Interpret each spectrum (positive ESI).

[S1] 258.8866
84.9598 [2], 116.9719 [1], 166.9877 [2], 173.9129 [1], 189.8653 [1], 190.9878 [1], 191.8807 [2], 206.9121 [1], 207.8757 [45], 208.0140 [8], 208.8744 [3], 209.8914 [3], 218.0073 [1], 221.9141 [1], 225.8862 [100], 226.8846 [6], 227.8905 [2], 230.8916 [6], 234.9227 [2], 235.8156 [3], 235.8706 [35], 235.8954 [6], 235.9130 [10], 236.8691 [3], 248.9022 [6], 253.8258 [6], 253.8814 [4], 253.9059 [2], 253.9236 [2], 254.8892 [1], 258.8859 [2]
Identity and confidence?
Probably not a sample metabolite as such: iron adduct ion, Fe2C4H5NO5+. Energy setting: 25.

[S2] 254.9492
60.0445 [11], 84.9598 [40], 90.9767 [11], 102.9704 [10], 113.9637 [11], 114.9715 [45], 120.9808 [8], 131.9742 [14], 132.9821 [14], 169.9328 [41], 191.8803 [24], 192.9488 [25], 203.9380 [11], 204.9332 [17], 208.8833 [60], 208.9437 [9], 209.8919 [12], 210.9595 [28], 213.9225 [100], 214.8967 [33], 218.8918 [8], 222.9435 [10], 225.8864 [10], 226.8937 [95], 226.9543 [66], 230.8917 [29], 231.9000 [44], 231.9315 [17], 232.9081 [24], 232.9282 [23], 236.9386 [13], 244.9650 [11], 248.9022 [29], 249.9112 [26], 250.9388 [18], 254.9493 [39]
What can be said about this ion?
Likely inorganic or metal-containing ion. Energy setting: 25.

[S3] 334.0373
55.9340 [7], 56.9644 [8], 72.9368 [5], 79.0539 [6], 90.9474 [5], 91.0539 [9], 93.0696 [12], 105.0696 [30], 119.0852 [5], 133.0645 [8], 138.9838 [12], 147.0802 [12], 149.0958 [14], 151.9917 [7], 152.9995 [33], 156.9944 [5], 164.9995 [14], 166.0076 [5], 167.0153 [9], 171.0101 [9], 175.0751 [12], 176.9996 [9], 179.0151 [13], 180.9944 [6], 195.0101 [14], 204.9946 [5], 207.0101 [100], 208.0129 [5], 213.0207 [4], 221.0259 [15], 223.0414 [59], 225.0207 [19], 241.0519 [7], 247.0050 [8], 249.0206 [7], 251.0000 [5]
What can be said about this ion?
Probably not a sample metabolite as such: iron adduct ion, FeC14H16NO5+. A better scan would help confirm this. Energy setting: 50.

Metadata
Organism listed for the study: Homo sapiens
Dataset: Recurrent unidentified spectra of human plasma (consensus spectra)
